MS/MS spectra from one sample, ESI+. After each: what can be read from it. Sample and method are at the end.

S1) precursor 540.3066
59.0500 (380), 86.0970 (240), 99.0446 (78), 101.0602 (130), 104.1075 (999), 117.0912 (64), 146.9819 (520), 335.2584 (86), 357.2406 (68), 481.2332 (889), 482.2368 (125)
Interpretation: A weak lead: LPC 18:3, C26H48NO7P, [M+Na]+. Eluted at 17.8 min.
Peaks:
m/z 481.2332 C23H39NaO7P+ (C3H9N lost)
m/z 335.2584 C21H35O3+
m/z 146.9819 C2H5NaO4P+
m/z 117.0912 C6H13O2+
m/z 104.1075 C5H14NO+
m/z 101.0602 C5H9O2+
m/z 99.0446 C5H7O2+
m/z 86.0970 C5H12N+
m/z 59.0500 C3H7O+

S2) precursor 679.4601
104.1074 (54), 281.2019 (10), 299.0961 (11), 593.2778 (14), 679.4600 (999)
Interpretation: Best ion formula, uncertain: C33H68NaO12+. This ion alone may not settle the call. Eluted at 17.7 min.

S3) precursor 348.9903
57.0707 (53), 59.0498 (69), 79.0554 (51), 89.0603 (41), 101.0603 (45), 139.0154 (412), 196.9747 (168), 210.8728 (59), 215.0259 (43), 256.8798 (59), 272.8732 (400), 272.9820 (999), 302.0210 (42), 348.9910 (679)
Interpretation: Ion formula C9H18Cl3NaO4P+; adduct and structure open. Eluted at 17.5 min.

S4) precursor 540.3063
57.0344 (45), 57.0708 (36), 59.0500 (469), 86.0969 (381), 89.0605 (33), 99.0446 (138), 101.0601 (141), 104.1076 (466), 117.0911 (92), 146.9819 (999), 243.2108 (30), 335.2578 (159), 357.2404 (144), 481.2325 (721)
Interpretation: A weak lead: LPC 18:3, C26H48NO7P, [M+Na]+. Eluted at 17.5 min.
Peaks:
m/z 335.2578 C19H36NaO3+
m/z 146.9819 C2H5NaO4P+
m/z 117.0911 C6H13O2+
m/z 104.1076 C5H14NO+
m/z 101.0601 C5H9O2+
m/z 99.0446 C5H7O2+
m/z 86.0969 C5H12N+
m/z 59.0500 C3H7O+
m/z 57.0344 C3H5O+

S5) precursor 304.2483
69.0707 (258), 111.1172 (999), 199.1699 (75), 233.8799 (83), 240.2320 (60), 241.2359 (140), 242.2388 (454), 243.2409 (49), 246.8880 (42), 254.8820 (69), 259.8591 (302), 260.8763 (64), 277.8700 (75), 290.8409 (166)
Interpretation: Tentatively 2,2,4-Trimethyl-1,3-pentadienol diisobutyrate, CC(C)C(=O)OCC(C)(C)C(OC(=O)C(C)C)C(C)C (C16H30O4, [M+NH4]+). Eluted at 17.7 min.
Structure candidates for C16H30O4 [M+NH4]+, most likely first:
2,2,4-Trimethyl-1,3-pentadienol diisobutyrate, CC(C)C(=O)OCC(C)(C)C(OC(=O)C(C)C)C(C)C 0.69
(3-butanoyloxy-2,2,4-trimethylpentyl) butanoate, CCCC(=O)OCC(C)(C)C(OC(=O)CCC)C(C)C 0.05
none of these 0.26
Peaks:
m/z 199.1699 C12H23O2+
m/z 111.1172 C8H15+
m/z 69.0707 C5H9+

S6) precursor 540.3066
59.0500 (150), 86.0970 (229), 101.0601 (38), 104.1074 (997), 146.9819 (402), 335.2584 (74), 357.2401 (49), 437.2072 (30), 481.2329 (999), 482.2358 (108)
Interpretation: Ion C26H48NNaO7P+, likely [M+Na]+ of C26H48NO7P; structure open. Class: Glycerophospholipids. Eluted at 17.7 min.
Peaks:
m/z 481.2329 C23H39NaO7P+ (C3H9N lost)
m/z 335.2584 C21H35O3+
m/z 146.9819 C2H5NaO4P+
m/z 104.1074 C5H14NO+
m/z 86.0970 C5H12N+
m/z 59.0500 C3H7O+

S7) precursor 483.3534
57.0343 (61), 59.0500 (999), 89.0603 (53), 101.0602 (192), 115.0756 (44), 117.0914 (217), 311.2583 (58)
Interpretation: Tentatively PPG (8), CC(O)COC(C)COC(C)COC(C)COC(C)COC(C)COC(C)COC(C)CO (C24H50O9, [M+H]+). Eluted at 17.8 min.
Structure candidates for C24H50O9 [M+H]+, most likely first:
PPG (8), CC(O)COC(C)COC(C)COC(C)COC(C)COC(C)COC(C)COC(C)CO 0.58
none of these 0.42
Peaks:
m/z 117.0914 C6H13O2+
m/z 115.0756 C6H11O2+
m/z 101.0602 C5H9O2+
m/z 89.0603 C4H9O2+
m/z 59.0500 C3H7O+
m/z 57.0343 C3H5O+

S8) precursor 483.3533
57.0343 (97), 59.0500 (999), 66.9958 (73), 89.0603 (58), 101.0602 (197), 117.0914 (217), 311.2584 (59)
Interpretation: Tentatively PPG (8), CC(O)COC(C)COC(C)COC(C)COC(C)COC(C)COC(C)COC(C)CO (C24H50O9, [M+H]+). Eluted at 17.6 min.
Structure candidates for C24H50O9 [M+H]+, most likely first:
PPG (8), CC(O)COC(C)COC(C)COC(C)COC(C)COC(C)COC(C)COC(C)CO 0.58
none of these 0.42
Peaks:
m/z 117.0914 C6H13O2+
m/z 101.0602 C5H9O2+
m/z 89.0603 C4H9O2+
m/z 59.0500 C3H7O+
m/z 57.0343 C3H5O+

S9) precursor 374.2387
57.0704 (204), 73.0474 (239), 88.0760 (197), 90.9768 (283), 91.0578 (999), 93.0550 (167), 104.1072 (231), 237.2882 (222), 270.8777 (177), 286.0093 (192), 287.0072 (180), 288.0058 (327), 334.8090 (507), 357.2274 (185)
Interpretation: Low-mass fragments fit 104.1072 C5H14NO+, 93.0550 C3H9O3+, 88.0760 C4H10NO+, 57.0704 C4H9+. Possible markers: 104.1072 (choline). No formula scored well. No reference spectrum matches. Eluted at 17.6 min.

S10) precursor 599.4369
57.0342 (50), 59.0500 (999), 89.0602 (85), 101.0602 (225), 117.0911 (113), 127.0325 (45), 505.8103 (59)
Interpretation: Tentatively CC(O)COC(C)COC(C)COC(C)COC(C)COCC(C)OCC(C)OCC(C)OCC(C)OCC(C)O or a related isomer (C30H62O11, [M+H]+). Eluted at 17.5 min.
Structure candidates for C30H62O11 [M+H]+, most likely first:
PPG (10), CC(O)COC(C)COC(C)COC(C)COC(C)COC(C)COC(C)COC(C)COC(C)COC(C)CO 0.30
CC(O)COC(C)COC(C)COC(C)COC(C)COCC(C)OCC(C)OCC(C)OCC(C)OCC(C)O 0.13
none of these 0.57
Peaks:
m/z 117.0911 C6H13O2+
m/z 101.0602 C5H9O2+
m/z 89.0602 C4H9O2+
m/z 59.0500 C3H7O+
m/z 57.0342 C3H5O+

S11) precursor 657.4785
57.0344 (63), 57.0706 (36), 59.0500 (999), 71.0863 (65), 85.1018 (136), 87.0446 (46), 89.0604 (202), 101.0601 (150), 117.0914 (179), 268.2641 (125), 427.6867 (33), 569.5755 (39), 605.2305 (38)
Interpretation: Tentatively PPG (11), CC(O)COC(C)COC(C)COC(C)COC(C)COC(C)COC(C)COC(C)COC(C)COC(C)COC(C)CO (C33H68O12, [M+H]+). Class: Organooxygen compounds. Eluted at 17.7 min.
Structure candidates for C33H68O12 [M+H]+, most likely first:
PPG (11), CC(O)COC(C)COC(C)COC(C)COC(C)COC(C)COC(C)COC(C)COC(C)COC(C)COC(C)CO 0.68
none of these 0.32
Peaks:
m/z 117.0914 C6H13O2+
m/z 101.0601 C5H9O2+
m/z 89.0604 C4H9O2+
m/z 87.0446 C4H7O2+
m/z 85.1018 C6H13+
m/z 71.0863 C5H11+
m/z 59.0500 C3H7O+
m/z 57.0344 C3H5O+

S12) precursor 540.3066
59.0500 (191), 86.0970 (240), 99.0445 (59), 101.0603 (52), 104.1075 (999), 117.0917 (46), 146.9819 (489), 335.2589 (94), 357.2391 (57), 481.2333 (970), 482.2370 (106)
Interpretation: Ion C26H48NNaO7P+, likely [M+Na]+ of C26H48NO7P; structure open. Eluted at 17.8 min.
Peaks:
m/z 481.2333 C23H39NaO7P+ (C3H9N lost)
m/z 335.2589 C21H35O3+
m/z 146.9819 C2H5NaO4P+
m/z 117.0917 C6H13O2+
m/z 104.1075 C5H14NO+
m/z 101.0603 C5H9O2+
m/z 99.0445 C5H7O2+
m/z 86.0970 C5H12N+
m/z 59.0500 C3H7O+

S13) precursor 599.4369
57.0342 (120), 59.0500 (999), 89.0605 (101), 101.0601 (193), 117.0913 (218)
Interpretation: Tentatively CC(O)COC(C)COC(C)COC(C)COC(C)COCC(C)OCC(C)OCC(C)OCC(C)OCC(C)O or a related isomer (C30H62O11, [M+H]+). Class: Organooxygen compounds. Eluted at 17.8 min.
Structure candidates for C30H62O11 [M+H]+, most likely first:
PPG (10), CC(O)COC(C)COC(C)COC(C)COC(C)COC(C)COC(C)COC(C)COC(C)COC(C)CO 0.30
CC(O)COC(C)COC(C)COC(C)COC(C)COCC(C)OCC(C)OCC(C)OCC(C)OCC(C)O 0.13
none of these 0.57
Peaks:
m/z 117.0913 C6H13O2+
m/z 101.0601 C5H9O2+
m/z 89.0605 C4H9O2+
m/z 59.0500 C3H7O+
m/z 57.0342 C3H5O+

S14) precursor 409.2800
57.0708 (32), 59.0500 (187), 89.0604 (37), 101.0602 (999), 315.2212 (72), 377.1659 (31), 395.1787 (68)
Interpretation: Ion C20H41O8+, likely [M+H]+ of C20H40O8; structure open. Eluted at 17.8 min.
Structure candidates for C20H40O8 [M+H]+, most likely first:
CC(=O)OCC(C)OCC(C)OCC(C)OCC(C)OCC(C)OCC(C)O (in silico) 0.05
CC(=O)OC(C)COC(C)COC(C)COC(C)COC(C)COC(C)CO (in silico) 0.05
none of these 0.90
Peaks:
m/z 101.0602 C5H9O2+
m/z 59.0500 C3H7O+

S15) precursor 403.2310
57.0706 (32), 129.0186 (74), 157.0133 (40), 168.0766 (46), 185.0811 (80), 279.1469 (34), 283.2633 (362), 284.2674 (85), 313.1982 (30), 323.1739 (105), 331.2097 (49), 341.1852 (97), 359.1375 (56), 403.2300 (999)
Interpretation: Low-mass fragments fit 129.0186 C5H5O4+, 57.0706 C4H9+. No formula scored well. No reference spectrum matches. Eluted at 17.8 min.

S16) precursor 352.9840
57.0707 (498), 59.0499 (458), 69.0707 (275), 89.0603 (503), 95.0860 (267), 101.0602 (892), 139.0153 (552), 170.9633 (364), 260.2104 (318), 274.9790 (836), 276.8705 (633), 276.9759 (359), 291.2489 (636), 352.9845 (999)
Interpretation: Low-mass fragments fit 101.0602 C5H9O2+, 95.0860 C7H11+, 89.0603 C4H9O2+, 69.0707 C5H9+, 59.0499 C3H7O+. Possible markers: 89.0603 (polyethylene glycol unit). No formula scored well. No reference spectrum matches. Eluted at 17.8 min.

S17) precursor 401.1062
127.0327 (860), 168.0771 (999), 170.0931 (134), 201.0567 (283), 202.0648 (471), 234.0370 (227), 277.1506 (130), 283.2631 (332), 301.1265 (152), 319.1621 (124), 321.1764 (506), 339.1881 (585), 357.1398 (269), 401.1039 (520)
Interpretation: Ion C14H21N6O4S2+, likely [M+H]+ of C14H20N6O4S2; structure open. Eluted at 17.8 min.
Structure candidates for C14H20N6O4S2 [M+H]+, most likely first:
ovothiol A disulfide, Cn1cnc(SSc2ncn(C)c2CC(N)C(=O)O)c1CC(N)C(=O)O 0.26
Cn1cnc(CC(N)C(=O)O)c1SSc1c(CC(N)C(=O)O)ncn1C 0.15
none of these 0.59
Peaks:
m/z 401.1039 precursor
m/z 301.1265 C11H21N6S2+ (C3O4 lost)
m/z 234.0370 C7H12N3O2S2+
m/z 202.0648 C7H12N3O2S+
m/z 170.0931 C7H12N3O2+
m/z 168.0771 C7H10N3O2+
m/z 127.0327 C5H7N2S+

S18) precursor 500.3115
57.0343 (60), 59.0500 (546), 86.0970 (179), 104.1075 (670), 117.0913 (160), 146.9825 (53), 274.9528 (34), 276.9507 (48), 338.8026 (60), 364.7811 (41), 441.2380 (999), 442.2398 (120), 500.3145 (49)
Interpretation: Ion C24H48NNaO6P+, likely [M+Na]+ of C24H48NO6P; structure open. Eluted at 17.8 min.
Peaks:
m/z 500.3145 precursor
m/z 441.2380 C21H39NaO6P+ (C3H9N lost)
m/z 146.9825 C2H5NaO4P+
m/z 117.0913 C6H13O2+
m/z 104.1075 C5H14NO+
m/z 86.0970 C5H12N+
m/z 59.0500 C3H7O+
m/z 57.0343 C3H5O+

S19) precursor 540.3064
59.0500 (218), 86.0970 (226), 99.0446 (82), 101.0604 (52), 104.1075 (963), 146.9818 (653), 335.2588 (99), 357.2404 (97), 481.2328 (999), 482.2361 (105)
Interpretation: Ion C26H48NNaO7P+, likely [M+Na]+ of C26H48NO7P; structure open. Class: Glycerophospholipids. Eluted at 17.6 min.
Peaks:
m/z 481.2328 C23H39NaO7P+ (C3H9N lost)
m/z 335.2588 C21H35O3+
m/z 146.9818 C2H5NaO4P+
m/z 104.1075 C5H14NO+
m/z 101.0604 C5H9O2+
m/z 99.0446 C5H7O2+
m/z 86.0970 C5H12N+
m/z 59.0500 C3H7O+

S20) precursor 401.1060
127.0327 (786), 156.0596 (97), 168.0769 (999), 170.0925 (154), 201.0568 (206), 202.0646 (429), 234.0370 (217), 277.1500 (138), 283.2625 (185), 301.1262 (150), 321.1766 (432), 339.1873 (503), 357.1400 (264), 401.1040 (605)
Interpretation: Ion C14H21N6O4S2+, likely [M+H]+ of C14H20N6O4S2; structure open. Eluted at 17.5 min.
Structure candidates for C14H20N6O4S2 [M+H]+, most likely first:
ovothiol A disulfide, Cn1cnc(SSc2ncn(C)c2CC(N)C(=O)O)c1CC(N)C(=O)O 0.26
Cn1cnc(CC(N)C(=O)O)c1SSc1c(CC(N)C(=O)O)ncn1C 0.15
none of these 0.59
Peaks:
m/z 401.1040 precursor
m/z 234.0370 C7H12N3O2S2+
m/z 202.0646 C7H12N3O2S+
m/z 170.0925 C7H12N3O2+
m/z 168.0769 C7H10N3O2+
m/z 156.0596 C6H10N3S+
m/z 127.0327 C5H7N2S+

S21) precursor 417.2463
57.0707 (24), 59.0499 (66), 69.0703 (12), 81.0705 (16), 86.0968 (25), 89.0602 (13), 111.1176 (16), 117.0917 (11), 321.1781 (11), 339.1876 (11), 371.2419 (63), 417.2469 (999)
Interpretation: Precursor loses CH2O2 to 371.2419. Low-mass fragments fit 117.0917 C6H13O2+, 111.1176 C8H15+, 89.0602 C4H9O2+, 86.0968 C5H12N+, 81.0705 C6H9+, 69.0703 C5H9+, 59.0499 C3H7O+. Possible markers: 89.0602 (polyethylene glycol unit), 86.0968 (leucine or isoleucine immonium). No formula scored well. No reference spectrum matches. Eluted at 17.5 min.

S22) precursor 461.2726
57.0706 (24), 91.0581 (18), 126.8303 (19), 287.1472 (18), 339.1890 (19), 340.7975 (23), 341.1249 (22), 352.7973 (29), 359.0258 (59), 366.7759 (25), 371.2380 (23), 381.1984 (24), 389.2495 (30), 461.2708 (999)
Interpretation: Low-mass fragments fit 57.0706 C4H9+. No formula scored well. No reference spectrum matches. Eluted at 17.7 min.

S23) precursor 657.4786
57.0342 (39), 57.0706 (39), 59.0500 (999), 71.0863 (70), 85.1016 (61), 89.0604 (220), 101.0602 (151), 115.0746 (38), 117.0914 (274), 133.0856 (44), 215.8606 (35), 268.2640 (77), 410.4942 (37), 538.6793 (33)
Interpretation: Tentatively PPG (11), CC(O)COC(C)COC(C)COC(C)COC(C)COC(C)COC(C)COC(C)COC(C)COC(C)COC(C)CO (C33H68O12, [M+H]+). Class: Organooxygen compounds. Eluted at 17.5 min.
Structure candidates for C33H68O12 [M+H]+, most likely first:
PPG (11), CC(O)COC(C)COC(C)COC(C)COC(C)COC(C)COC(C)COC(C)COC(C)COC(C)COC(C)CO 0.68
none of these 0.32
Peaks:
m/z 133.0856 C6H13O3+
m/z 117.0914 C6H13O2+
m/z 101.0602 C5H9O2+
m/z 89.0604 C4H9O2+
m/z 85.1016 C6H13+
m/z 71.0863 C5H11+
m/z 59.0500 C3H7O+

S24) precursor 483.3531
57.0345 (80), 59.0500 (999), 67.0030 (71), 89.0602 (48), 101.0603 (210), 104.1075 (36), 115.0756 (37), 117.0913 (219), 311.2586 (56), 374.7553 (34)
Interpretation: Tentatively PPG (8), CC(O)COC(C)COC(C)COC(C)COC(C)COC(C)COC(C)COC(C)CO (C24H50O9, [M+H]+). Class: Organooxygen compounds. Eluted at 17.8 min.
Structure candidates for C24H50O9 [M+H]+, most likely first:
PPG (8), CC(O)COC(C)COC(C)COC(C)COC(C)COC(C)COC(C)COC(C)CO 0.57
none of these 0.43
Peaks:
m/z 117.0913 C6H13O2+
m/z 101.0603 C5H9O2+
m/z 89.0602 C4H9O2+
m/z 67.0030 H3O4+
m/z 59.0500 C3H7O+
m/z 57.0345 C3H5O+

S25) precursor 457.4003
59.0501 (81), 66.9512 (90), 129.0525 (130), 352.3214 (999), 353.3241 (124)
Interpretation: Ion C26H53N2O4+, likely [M+H]+ of C26H52N2O4; structure open. Eluted at 17.8 min.
Structure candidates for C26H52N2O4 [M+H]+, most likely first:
CCCCCCCCC=CCCCCCCCC(=O)N(CCO)CCN(CCO)CCO 0.48
none of these 0.52
Peaks:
m/z 352.3214 C22H42NO2+
m/z 59.0501 C3H7O+

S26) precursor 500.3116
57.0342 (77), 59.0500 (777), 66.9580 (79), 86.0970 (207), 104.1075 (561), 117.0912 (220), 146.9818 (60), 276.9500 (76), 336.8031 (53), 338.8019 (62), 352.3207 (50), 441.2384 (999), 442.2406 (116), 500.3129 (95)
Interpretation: Ion C24H48NNaO6P+, likely [M+Na]+ of C24H48NO6P; structure open. Class: Glycerophospholipids. Eluted at 17.7 min.
Peaks:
m/z 500.3129 precursor
m/z 441.2384 C21H39NaO6P+ (C3H9N lost)
m/z 352.3207 C20H43NNaO2+
m/z 146.9818 C2H5NaO4P+
m/z 117.0912 C6H13O2+
m/z 104.1075 C5H14NO+
m/z 86.0970 C5H12N+
m/z 59.0500 C3H7O+
m/z 57.0342 C3H5O+

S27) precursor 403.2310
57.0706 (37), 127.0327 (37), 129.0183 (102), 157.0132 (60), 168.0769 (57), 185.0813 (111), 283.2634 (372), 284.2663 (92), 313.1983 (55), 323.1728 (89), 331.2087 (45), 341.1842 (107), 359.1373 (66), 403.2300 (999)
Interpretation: Low-mass fragments fit 168.0769 C7H10N3O2+, 57.0706 C4H9+. No formula scored well. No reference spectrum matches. Eluted at 17.7 min.

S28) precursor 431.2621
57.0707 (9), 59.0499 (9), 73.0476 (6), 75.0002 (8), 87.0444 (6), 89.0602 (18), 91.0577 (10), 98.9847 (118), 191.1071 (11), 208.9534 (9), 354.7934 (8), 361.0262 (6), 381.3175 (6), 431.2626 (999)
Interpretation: Best ion formula, uncertain: C20H40NaO8+. This ion alone may not settle the call. Eluted at 17.7 min.
Peaks:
m/z 431.2626 precursor
m/z 191.1071 C12H15O2+
m/z 89.0602 C4H9O2+
m/z 87.0444 C4H7O2+
m/z 59.0499 C3H7O+
m/z 57.0707 C4H9+

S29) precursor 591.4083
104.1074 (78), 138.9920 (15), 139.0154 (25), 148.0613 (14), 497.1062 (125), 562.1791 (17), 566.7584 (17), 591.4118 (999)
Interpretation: Low-mass fragments fit 148.0613 C5H10NO4+, 104.1074 C5H14NO+. Possible markers: 104.1074 (choline). No formula scored well. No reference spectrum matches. Eluted at 17.7 min.

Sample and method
Source: Bathymodiolus childressi
Mass spectrometer: Q Exactive
Preparation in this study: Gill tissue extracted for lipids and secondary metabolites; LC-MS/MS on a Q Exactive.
Material: gill tissue
Study: Bathymodiolus comp
